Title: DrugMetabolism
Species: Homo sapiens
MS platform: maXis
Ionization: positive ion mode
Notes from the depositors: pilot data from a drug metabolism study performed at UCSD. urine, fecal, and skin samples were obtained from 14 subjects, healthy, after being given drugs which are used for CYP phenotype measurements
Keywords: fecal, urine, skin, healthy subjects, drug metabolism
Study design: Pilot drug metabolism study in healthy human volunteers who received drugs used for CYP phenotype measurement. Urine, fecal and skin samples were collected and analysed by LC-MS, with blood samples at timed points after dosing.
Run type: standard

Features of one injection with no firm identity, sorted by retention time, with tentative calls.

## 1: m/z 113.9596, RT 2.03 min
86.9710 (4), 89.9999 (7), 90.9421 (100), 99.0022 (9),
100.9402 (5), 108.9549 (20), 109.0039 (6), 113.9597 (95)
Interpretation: Likely inorganic or metal-containing ion. A better scan would help confirm this. Confidence 0.64.

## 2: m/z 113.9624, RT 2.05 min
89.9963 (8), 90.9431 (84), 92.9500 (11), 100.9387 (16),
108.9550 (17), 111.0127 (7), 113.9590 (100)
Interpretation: Likely inorganic or metal-containing ion. Confidence 0.80.

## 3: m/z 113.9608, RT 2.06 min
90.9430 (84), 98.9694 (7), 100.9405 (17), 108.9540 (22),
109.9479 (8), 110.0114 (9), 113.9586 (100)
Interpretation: Likely inorganic or metal-containing ion. A better scan would help confirm this. Confidence 0.72.

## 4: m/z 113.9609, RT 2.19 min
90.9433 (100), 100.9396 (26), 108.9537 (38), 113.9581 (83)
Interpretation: Likely inorganic or metal-containing ion. A better scan would help confirm this. Confidence 0.72.

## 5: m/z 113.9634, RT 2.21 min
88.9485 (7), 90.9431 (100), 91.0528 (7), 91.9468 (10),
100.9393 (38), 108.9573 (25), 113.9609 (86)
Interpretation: Likely inorganic or metal-containing ion. Confidence 0.80.

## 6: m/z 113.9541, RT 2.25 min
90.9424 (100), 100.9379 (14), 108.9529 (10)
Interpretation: Likely inorganic or metal-containing ion. Confidence 0.80.

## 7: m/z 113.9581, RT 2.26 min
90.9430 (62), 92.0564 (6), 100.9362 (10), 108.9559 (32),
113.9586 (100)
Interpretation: Likely inorganic or metal-containing ion. A better scan would help confirm this. Confidence 0.78.

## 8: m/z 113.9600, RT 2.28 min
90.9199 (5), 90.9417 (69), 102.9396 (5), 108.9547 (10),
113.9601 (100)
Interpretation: Likely inorganic or metal-containing ion. A better scan would help confirm this. Confidence 0.75.

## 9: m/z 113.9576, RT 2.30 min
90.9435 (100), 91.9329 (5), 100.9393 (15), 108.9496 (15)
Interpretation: Likely inorganic or metal-containing ion. Confidence 0.80.

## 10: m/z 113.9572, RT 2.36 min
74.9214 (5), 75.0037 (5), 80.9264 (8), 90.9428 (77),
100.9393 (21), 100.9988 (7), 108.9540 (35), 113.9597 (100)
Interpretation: Likely inorganic or metal-containing ion. Confidence 0.80.

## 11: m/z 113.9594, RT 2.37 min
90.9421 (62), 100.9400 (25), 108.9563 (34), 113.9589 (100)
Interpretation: Likely inorganic or metal-containing ion. Confidence 0.80.

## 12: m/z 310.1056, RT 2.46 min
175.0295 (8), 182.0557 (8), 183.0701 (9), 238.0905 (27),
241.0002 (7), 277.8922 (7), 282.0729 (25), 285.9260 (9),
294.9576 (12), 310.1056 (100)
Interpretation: Ion formula probably C18H16NO4+. A better scan would help confirm this.

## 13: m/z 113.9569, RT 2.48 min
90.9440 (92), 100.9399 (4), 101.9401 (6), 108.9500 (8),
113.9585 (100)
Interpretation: Likely inorganic or metal-containing ion. A better scan would help confirm this. Confidence 0.71.

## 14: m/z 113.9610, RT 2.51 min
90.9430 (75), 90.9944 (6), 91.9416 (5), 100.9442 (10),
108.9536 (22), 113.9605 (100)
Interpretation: Likely inorganic or metal-containing ion. Confidence 0.80.

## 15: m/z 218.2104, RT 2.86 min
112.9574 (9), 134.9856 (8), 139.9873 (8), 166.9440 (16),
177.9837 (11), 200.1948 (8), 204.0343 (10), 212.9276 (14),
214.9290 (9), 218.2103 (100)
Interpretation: The ion is C12H28NO2+. A better scan would help confirm this.

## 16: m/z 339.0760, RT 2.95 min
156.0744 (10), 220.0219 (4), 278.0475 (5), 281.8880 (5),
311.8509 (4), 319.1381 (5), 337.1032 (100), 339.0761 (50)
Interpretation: Ion formula probably C13H15N4O5S+. A better scan would help confirm this. Much of the strong signal is not assigned to this ion.

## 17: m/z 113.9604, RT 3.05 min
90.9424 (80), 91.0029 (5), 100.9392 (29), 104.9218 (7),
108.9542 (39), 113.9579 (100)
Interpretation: Likely inorganic or metal-containing ion. A better scan would help confirm this. Confidence 0.77.

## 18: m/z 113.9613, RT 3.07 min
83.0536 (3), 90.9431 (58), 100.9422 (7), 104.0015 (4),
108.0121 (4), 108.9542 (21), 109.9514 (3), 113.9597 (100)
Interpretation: Likely inorganic or metal-containing ion. Confidence 0.80.

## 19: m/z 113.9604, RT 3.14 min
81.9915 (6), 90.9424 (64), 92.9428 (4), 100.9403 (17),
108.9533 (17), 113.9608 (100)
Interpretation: Likely inorganic or metal-containing ion. Confidence 0.80.

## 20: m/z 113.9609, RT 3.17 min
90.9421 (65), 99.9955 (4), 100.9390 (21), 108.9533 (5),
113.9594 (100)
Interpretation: Likely inorganic or metal-containing ion. Confidence 0.80.

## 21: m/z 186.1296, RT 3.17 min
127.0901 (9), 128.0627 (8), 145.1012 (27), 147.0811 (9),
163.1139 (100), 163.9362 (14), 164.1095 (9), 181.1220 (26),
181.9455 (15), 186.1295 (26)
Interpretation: No confident formula. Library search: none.

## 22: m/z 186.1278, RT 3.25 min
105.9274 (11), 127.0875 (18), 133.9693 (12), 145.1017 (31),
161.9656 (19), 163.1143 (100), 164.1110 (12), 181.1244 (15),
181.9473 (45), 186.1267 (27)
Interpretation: No confident formula. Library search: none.

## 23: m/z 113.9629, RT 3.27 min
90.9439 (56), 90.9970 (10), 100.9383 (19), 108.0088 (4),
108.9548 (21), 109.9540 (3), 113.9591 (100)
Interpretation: Likely inorganic or metal-containing ion. A better scan would help confirm this. Confidence 0.76.

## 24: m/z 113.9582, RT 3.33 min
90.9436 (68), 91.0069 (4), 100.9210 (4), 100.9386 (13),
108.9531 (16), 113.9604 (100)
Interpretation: Likely inorganic or metal-containing ion. A better scan would help confirm this. Confidence 0.75.

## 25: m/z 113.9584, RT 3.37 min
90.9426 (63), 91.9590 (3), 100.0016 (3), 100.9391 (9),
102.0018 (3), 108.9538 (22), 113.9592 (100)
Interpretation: Likely inorganic or metal-containing ion. A better scan would help confirm this. Confidence 0.74.

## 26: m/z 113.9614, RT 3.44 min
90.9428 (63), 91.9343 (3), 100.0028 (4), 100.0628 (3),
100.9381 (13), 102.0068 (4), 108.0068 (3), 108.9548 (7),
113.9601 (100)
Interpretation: Likely inorganic or metal-containing ion. Confidence 0.80.

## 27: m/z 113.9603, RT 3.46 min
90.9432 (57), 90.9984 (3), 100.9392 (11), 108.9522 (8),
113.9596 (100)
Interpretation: Likely inorganic or metal-containing ion. A better scan would help confirm this. Confidence 0.76.

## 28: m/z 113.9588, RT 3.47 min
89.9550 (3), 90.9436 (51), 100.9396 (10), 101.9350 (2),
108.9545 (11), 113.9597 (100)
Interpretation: Likely inorganic or metal-containing ion. A better scan would help confirm this. Confidence 0.77.

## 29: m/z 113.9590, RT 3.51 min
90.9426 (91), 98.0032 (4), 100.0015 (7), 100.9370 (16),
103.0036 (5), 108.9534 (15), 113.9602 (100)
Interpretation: Likely inorganic or metal-containing ion. A better scan would help confirm this. Confidence 0.76.

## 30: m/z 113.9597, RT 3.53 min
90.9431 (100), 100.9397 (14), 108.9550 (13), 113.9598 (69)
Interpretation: Likely inorganic or metal-containing ion. A better scan would help confirm this. Confidence 0.75.

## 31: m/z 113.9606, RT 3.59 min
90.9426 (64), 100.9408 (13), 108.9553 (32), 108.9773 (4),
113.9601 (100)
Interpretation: Likely inorganic or metal-containing ion. Confidence 0.80.

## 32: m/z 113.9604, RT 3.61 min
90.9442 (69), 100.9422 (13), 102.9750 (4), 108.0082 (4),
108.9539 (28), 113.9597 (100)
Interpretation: Likely inorganic or metal-containing ion. Confidence 0.80.

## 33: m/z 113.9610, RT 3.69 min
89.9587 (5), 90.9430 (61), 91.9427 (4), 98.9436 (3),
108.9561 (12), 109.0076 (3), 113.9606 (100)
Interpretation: Likely inorganic or metal-containing ion. Confidence 0.80.

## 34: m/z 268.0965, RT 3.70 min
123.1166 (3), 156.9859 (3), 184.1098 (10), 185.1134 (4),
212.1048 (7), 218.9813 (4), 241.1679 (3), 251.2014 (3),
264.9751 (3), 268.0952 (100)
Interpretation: Ion formula probably C16H14NO3+.
